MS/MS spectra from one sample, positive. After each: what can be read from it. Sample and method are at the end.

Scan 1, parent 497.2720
127.0864:20[C6H11N2O+] 133.0601:6[C4H9N2O3+] 155.0810:36[C7H11N2O2+] 156.0845:3 213.0874:15 230.1132:100[C9H16N3O4+] 231.1168:9 240.1710:4 250.1537:4[C13H20N3O2+] 268.1650:2
Which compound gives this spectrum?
[M+H]+ of C22H36N6O7; a weak lead is CCC(C)C(NC(=O)C1CCCN1C(=O)CN)C(=O)N1CCCC1C(=O)NC(CC(N)=O)C(=O)O or something close to it. Likely class: Polypeptides. Confidence 0.52. Retention time: 2.2 min.
Ranked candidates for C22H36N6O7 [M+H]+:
  CCC(C)C(NC(=O)C1CCCN1C(=O)CN)C(=O)N1CCCC1C(=O)NC(CC(N)=O)C(=O)O, p=0.30
  CC(C)CC(NC(=O)C1CCCN1C(=O)CN)C(=O)N1CCCC1C(=O)NC(CC(N)=O)C(=O)O (in silico), p=0.10
  other, p=0.60

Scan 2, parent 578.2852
130.0855:4[C6H12NO2+] 148.0428:4[C5H10NO2S+] 155.0807:4[C7H11N2O2+] 157.0982:4 167.0810:7[C8H11N2O2+] 175.1076:10[C7H15N2O3+] 181.0967:9[C9H13N2O2+] 185.0920:23[C8H13N2O3+] 195.0760:4[C9H11N2O3+] 203.1032:14[C8H15N2O4+] 217.0996:6 217.1297:6[C8H17N4O3+] 229.1544:100[C11H21N2O3+] 230.1581:10 245.0932:6 249.0919:4 259.0755:12 267.1328:10[C13H19N2O4+] 268.1298:14 286.1394:5[C12H20N3O5+] 288.1006:4 306.1116:5 312.1925:23 313.1947:4 331.1624:8 332.1281:22[C13H22N3O5S+] 350.1388:20[C13H24N3O6S+] 358.1797:10 376.1910:33 377.1950:8 428.2119:9 429.2173:5 496.2794:6[C20H42N5O7S+ (C4H2O2 lost)] 514.2885:21 515.2939:6 578.2847:7[C24H44N5O9S+ (precursor)]
Annotation?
Ion C24H44N5O9S+, likely [M+H]+ of C24H43N5O9S; structure open. Confidence 0.87. Retention time: 2.3 min.

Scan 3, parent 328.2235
86.0970:19[C5H12N+] 87.0979:3 116.0703:100[C5H10NO2+] 117.0740:11 129.1017:4[C6H13N2O+] 154.1590:3 157.0970:3 173.1261:2 183.1489:81[C10H19N2O+] 184.1517:10 185.0988:4 185.1641:42[C10H21N2O+] 186.1661:5 211.1435:8[C11H19N2O2+] 213.1640:2 229.1545:18[C11H21N2O3+ (C5H9NO lost)] 230.1587:5
Identity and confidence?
[M+H]+ of C16H29N3O4; a weak lead is Ile-Val-Pro, CCC(C)C(N)C(=O)NC(C(=O)N1CCCC1C(=O)O)C(C)C or something close to it. Likely class: Carboxylic acids and derivatives. Confidence 0.52. Retention time: 2.3 min.
Ranked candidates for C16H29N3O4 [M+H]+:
  Val-Leu-Pro, CC(C)CC(NC(=O)C(N)C(C)C)C(=O)N1CCCC1C(=O)O, p=0.29
  Val-Ile-Pro, CCC(C)C(NC(=O)C(N)C(C)C)C(=O)N1CCCC1C(=O)O, p=0.15
  Ile-Val-Pro, CCC(C)C(N)C(=O)NC(C(=O)N1CCCC1C(=O)O)C(C)C, p=0.03
  Leu-Val-Pro, CC(C)CC(N)C(=O)NC(C(=O)N1CCCC1C(=O)O)C(C)C, p=0.03
  other, p=0.50

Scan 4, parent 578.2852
120.0476:5[C4H10NOS+] 130.0860:4 148.0426:4 155.0807:4[C7H11N2O2+] 157.0967:4 167.0814:6[C8H11N2O2+] 175.1079:9[C7H15N2O3+] 181.0969:8[C9H13N2O2+] 185.0914:22[C8H13N2O3+] 195.0752:4[C9H11N2O3+] 203.1021:14[C8H15N2O4+] 217.0997:5 224.1019:6[C10H14N3O3+] 229.1547:100[C11H21N2O3+] 230.1588:12 245.0948:7 249.0911:5 259.0745:15 267.1336:10[C13H19N2O4+] 268.1296:16 286.1390:5[C12H20N3O5+] 288.1005:5 294.1819:5 312.1926:24 313.1957:4 314.1168:5 332.1277:21[C13H22N3O5S+] 333.1310:4 350.1388:19[C13H24N3O6S+] 358.1801:9 376.1903:33 377.1932:8 428.2133:5 514.2860:21 515.2899:6 578.2842:5[C24H44N5O9S+ (precursor)]
Annotation?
Ion C24H44N5O9S+, likely [M+H]+ of C24H43N5O9S; structure open. Confidence 0.87. Retention time: 2.3 min.

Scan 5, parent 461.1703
84.0437:15[C4H6NO+] 90.0556:6[C3H8NO2+] 102.0548:16[C4H8NO2+] 104.0518:6[C4H10NS+] 122.0600:4 130.0504:7[C5H8NO3+] 142.0878:2 147.0773:3 155.0804:8[C7H11N2O2+] 167.0817:100[C8H11N2O2+] 168.0838:9 183.0759:3 195.0772:3 201.0878:51[C8H13N2O4+] 202.0891:6 215.0859:16 217.0872:2 233.0949:3 243.0803:8 244.0854:2 258.1075:2 372.1210:2
Best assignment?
Tentative composition C18H29N4O8S+. Confidence 0.85. Retention time: 2.3 min.

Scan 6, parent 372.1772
84.0453:37[C4H6NO+] 85.0479:3 86.0961:21[C5H12N+] 102.0532:24[C4H8NO2+] 103.0756:2 110.0702:6[C5H8N3+] 113.0696:3 129.0683:18[C10H9+] 129.0995:5 130.0499:51[C5H8NO3+] 130.0885:4 132.0356:3 136.0747:3 140.0868:3 140.1085:3 141.0640:17[C6H9N2O2+] 141.1012:3 148.0609:32[C5H10NO4+] 152.1065:6[C9H14NO+] 153.0646:4 155.0797:3 157.0929:4 169.1337:3 175.0926:3 181.0954:3 185.1285:4[C9H17N2O2+] 195.1149:3 197.1272:100[C10H17N2O2+] 198.1323:13 203.0823:3 203.1127:2 215.1420:11[C15H19O+] 241.0876:2 261.1413:6[C11H21N2O5+] 342.1979:3 355.1665:3
Annotation?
Ion C16H26N3O7+, likely [M+H]+ of C16H25N3O7; structure open. Likely class: Polypeptides. Confidence 0.88. Retention time: 2.3 min.
Ranked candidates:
  CC(C)CC(NC(=O)C1CCC(=O)N1)C(=O)NC(CCC(=O)O)C(=O)O as [M+H]+ (in silico), p=0.15
  Glu-Leu-Glu, CC(C)CC(NC(=O)C(N)CCC(=O)O)C(=O)NC(CCC(=O)O)C(=O)O as [M+H-H2O]+, p=0.10
  other, p=0.75

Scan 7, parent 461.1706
84.0441:49[C4H6NO+] 85.0487:11 90.0604:10 102.0543:89[C4H8NO2+] 110.0734:10 129.0645:14[C5H9N2O2+] 129.1026:32[C6H13N2O+] 130.0501:86[C5H8NO3+] 142.0870:24[C7H12NO2+] 147.0770:77[C5H11N2O3+] 148.0742:9[C9H10NO+] 155.0796:16[C7H11N2O2+] 159.0728:16 167.0821:100[C8H11N2O2+] 169.0938:13 173.1241:15 183.1502:12 187.1047:10 187.1425:16[C9H19N2O2+] 195.0791:16 197.1319:15[C15H17+] 201.0897:54[C13H13O2+] 213.0905:14 215.0921:23 215.1393:11[C10H19N2O3+] 217.0863:17[C13H13O3+] 223.0709:11[C10H11N2O4+] 235.1203:11 240.0986:14 241.0811:53[C10H13N2O5+] 243.1396:12[C13H23O2S+] 244.0903:11 244.1274:12[C10H18N3O4+] 258.1099:21 266.1156:11 299.1259:13[C10H23N2O6S+]
Annotation?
Ion C18H29N4O8S+, likely [M+H]+ of C18H28N4O8S; structure open. A better scan would help confirm this. Confidence 0.82. Retention time: 2.4 min.
Ranked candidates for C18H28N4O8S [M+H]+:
  CSCCC(NC(=O)C1CCC(=O)N1)C(=O)NC(CCC(=O)O)C(=O)NC(C)C(=O)O (in silico), p=0.11
  other, p=0.89

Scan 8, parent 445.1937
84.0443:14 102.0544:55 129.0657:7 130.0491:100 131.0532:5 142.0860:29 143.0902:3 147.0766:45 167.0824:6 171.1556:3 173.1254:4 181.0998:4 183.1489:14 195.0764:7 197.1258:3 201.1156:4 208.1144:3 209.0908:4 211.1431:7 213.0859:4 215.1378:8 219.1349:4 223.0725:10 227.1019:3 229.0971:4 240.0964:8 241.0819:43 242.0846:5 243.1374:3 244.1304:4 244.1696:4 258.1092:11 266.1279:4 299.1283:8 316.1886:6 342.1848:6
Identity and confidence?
Small ions: 102.0544 C4H8NO2+, 84.0443 C4H6NO+. Retention time: 2.4 min.

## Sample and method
Source: Staphylococcus aureus
Acquired on: impact
Study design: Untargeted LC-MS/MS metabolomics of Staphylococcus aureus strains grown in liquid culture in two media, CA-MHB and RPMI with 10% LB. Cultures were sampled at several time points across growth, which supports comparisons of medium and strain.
Sample metadata: time: 4.0 h; method: positive polarity, MS2; strain: TCH1516; medium: CA-MHB
Dataset: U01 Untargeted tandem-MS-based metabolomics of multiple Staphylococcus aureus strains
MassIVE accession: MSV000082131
